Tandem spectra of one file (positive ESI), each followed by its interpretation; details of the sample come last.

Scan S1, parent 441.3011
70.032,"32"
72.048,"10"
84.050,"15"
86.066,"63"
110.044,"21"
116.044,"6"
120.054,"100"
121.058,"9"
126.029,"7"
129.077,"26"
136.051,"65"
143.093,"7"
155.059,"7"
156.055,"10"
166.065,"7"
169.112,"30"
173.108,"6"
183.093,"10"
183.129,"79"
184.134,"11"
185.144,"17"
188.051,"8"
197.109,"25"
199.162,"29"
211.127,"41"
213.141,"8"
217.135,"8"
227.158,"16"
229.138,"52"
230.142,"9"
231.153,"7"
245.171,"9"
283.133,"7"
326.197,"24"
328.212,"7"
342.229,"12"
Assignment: By mass alone: 173.108 C11H13N2+, 156.055 C9H6N3+. Observed at 3.0 min.

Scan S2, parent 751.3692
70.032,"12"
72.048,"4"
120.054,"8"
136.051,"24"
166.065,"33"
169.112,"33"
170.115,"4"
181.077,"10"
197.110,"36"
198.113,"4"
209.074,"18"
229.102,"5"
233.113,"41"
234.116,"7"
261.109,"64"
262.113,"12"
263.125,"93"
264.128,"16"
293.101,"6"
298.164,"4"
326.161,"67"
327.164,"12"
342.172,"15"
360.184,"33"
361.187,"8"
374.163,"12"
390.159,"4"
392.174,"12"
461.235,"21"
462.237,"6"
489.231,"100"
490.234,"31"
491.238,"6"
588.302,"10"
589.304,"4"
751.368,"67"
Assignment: Tentative composition C38H51N6O10+. The call may need more than this one scan. Observed at 3.0 min.
Assigned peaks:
- m/z 166.065 C12H8N+
- m/z 181.077 C12H9N2+
- m/z 229.102 C18H13+
- m/z 233.113 C9H17N2O5+
- m/z 293.101 C15H17O6+
- m/z 298.164 C15H24NO5+
- m/z 342.172 C21H20N5+
- m/z 461.235 C18H33N6O8+
- m/z 489.231 C19H33N6O9+
- m/z 588.302 C29H42N5O8+
- m/z 751.368 C38H51N6O10+ precursor
Chance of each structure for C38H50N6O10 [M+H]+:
- 0.42 CC(C)C(NC(=O)C1CCCN1C(=O)C(N)Cc1ccc(O)cc1)C(=O)NC(CCC(=O)O)C(=O)N1CCCC1C(=O)NC(Cc1ccccc1)C(=O)O
- 0.58 none of these

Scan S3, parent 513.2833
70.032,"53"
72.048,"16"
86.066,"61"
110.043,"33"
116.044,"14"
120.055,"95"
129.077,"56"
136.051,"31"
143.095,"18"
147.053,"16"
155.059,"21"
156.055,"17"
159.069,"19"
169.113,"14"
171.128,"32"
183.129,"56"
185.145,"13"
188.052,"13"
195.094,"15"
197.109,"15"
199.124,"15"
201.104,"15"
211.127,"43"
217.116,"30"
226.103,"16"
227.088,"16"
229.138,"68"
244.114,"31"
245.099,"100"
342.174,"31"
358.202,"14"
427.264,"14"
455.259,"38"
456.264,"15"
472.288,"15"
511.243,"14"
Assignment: By mass alone: 156.055 C9H6N3+. Observed at 3.2 min.

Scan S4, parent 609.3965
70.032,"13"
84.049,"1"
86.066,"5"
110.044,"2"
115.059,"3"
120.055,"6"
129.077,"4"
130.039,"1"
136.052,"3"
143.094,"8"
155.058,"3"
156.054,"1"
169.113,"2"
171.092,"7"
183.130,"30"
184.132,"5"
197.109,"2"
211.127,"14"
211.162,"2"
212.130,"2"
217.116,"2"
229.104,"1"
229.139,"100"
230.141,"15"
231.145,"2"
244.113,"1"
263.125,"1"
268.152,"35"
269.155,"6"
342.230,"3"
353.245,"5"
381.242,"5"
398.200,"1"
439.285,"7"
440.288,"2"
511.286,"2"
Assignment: By mass alone: 171.092 C11H11N2+. Observed at 3.4 min.

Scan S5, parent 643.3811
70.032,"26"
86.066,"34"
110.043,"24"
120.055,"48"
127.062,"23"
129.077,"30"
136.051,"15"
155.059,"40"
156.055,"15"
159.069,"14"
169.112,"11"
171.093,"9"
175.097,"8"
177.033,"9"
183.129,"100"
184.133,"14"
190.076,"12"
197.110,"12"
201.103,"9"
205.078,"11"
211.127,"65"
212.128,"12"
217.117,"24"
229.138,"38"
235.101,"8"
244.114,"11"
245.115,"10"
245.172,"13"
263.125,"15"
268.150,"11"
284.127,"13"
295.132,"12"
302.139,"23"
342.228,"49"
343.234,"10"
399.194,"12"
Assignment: By mass alone: 156.055 C9H6N3+. Observed at 3.4 min.

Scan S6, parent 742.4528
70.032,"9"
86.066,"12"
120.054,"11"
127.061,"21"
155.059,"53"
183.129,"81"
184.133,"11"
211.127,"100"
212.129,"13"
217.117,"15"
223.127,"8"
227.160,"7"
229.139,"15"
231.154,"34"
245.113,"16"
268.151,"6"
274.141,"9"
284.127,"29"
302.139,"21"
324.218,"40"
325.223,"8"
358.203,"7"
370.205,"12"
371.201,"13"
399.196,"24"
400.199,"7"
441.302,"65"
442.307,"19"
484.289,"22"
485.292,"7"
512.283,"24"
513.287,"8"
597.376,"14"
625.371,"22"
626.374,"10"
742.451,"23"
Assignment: Tentative composition C38H60N7O8+. The call may need more than this one scan. Observed at 3.5 min.
Assigned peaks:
- m/z 127.061 C4H7N4O+
- m/z 227.160 C9H19N6O+
- m/z 274.141 C12H16N7O+
- m/z 284.127 C17H18NO3+
- m/z 370.205 C11H28N7O7+
- m/z 371.201 C26H27O2+
- m/z 399.196 C27H27O3+
- m/z 512.283 C22H38N7O7+
- m/z 742.451 C38H60N7O8+ precursor
Chance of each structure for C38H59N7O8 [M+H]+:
- 0.11 CCC(C)C(NC(=O)C(NC(=O)C1CCCN1C(=O)C(Cc1ccccc1)NC(=O)C1CCCN1C(=O)CN)C(C)CC)C(=O)NC(C(=O)O)C(C)C
- 0.06 CCC(C)C(NC(=O)C1CCCN1C(=O)C(Cc1ccccc1)NC(=O)C1CCCN1C(=O)CN)C(=O)NC(CC(C)C)C(=O)NC(C(=O)O)C(C)C
- 0.83 none of these

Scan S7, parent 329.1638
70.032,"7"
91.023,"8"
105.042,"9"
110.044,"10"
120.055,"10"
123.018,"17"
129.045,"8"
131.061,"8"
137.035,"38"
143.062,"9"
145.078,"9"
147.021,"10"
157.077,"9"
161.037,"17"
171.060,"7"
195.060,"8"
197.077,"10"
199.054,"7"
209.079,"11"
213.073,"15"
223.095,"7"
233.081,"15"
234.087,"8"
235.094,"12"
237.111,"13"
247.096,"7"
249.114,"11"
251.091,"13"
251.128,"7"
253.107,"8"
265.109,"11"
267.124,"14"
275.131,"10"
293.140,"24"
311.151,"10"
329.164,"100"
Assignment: Probably not a sample metabolite as such: calcium adduct ion, CaC16H28NO2Na+. Observed at 3.5 min.

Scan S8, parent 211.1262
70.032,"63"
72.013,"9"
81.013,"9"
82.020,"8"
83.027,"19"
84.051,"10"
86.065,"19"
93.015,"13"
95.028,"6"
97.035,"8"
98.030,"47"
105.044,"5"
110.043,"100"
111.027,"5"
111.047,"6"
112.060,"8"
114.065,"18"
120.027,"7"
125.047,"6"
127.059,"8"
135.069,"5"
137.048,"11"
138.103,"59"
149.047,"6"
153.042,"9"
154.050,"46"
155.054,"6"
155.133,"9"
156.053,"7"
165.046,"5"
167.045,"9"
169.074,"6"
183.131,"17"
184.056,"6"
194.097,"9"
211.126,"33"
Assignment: No confident match or formula. Observed at 3.7 min.

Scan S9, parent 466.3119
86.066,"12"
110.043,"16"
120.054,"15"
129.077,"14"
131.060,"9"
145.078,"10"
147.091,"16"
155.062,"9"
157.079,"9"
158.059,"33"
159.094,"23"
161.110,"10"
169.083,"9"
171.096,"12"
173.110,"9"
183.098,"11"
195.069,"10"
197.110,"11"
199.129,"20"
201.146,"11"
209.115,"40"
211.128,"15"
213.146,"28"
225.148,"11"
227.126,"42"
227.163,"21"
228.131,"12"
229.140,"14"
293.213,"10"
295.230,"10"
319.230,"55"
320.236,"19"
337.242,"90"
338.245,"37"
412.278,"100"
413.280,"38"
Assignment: Losses from the precursor: 3 H2O to 412.278. By mass alone: 147.091 C9H11N2+, 131.060 C8H7N2+. Observed at 3.8 min.

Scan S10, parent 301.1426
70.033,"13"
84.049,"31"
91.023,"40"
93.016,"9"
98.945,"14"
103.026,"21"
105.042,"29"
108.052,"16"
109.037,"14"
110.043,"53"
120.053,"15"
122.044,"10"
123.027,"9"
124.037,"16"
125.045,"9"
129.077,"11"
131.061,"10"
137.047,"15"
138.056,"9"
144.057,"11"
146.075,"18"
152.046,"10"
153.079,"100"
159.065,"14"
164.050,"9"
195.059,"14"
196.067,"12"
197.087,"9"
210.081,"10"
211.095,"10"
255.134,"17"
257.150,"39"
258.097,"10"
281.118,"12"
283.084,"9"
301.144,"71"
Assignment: By mass alone: 138.056 C7H8NO2+. Observed at 3.9 min.

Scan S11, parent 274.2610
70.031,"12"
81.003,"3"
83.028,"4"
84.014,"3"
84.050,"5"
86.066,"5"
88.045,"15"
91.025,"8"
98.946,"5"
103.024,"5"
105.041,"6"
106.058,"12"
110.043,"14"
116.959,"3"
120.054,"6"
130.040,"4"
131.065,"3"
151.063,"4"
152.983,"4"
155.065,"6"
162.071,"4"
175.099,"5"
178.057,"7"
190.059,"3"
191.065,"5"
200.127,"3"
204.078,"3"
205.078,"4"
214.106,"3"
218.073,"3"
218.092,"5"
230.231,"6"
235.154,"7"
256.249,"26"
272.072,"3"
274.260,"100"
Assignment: Losses from the precursor: H2O to 256.249. Observed at 4.2 min.

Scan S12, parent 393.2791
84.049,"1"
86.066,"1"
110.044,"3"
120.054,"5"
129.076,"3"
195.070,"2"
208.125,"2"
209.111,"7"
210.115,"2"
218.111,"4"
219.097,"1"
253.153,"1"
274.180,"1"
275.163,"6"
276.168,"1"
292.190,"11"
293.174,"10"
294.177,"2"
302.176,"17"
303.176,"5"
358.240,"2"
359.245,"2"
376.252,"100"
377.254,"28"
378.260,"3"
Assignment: Losses from the precursor: NH3 to 376.252. Ranked ion formulas (unconfirmed): C19H41N2O4S+, score 0.40. Observed at 4.4 min.

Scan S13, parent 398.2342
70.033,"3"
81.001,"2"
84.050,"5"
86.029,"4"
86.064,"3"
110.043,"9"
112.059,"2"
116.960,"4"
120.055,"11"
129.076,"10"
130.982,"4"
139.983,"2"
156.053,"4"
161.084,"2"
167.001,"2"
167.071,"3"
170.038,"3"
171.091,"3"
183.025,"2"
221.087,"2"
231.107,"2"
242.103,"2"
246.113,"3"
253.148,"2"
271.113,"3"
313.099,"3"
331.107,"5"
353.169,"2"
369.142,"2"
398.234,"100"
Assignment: Tentative composition C24H32NO4+. This scan alone may not settle the call. Observed at 4.5 min.

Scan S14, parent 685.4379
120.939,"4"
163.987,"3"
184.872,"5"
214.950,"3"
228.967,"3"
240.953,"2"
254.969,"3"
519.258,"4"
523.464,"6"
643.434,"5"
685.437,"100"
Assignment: Composition C42H63NaO4P+; not identified further. This ion alone may not settle the call. Observed at 6.4 min.

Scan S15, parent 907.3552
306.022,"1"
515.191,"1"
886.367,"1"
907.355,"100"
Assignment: Tentative composition C42H60NaO20+. This scan alone may not settle the call. Observed at 6.6 min.
Assigned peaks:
- m/z 306.022 C10H10O11+•
- m/z 907.355 C42H60NaO20+ precursor

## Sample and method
Organism: Paenibacillus
Mass spectrometer: impact HD
Run details: medium: Nutrient Broth; material: bacterial culture extract; treatment: coffee extract; time: 48 h
Title: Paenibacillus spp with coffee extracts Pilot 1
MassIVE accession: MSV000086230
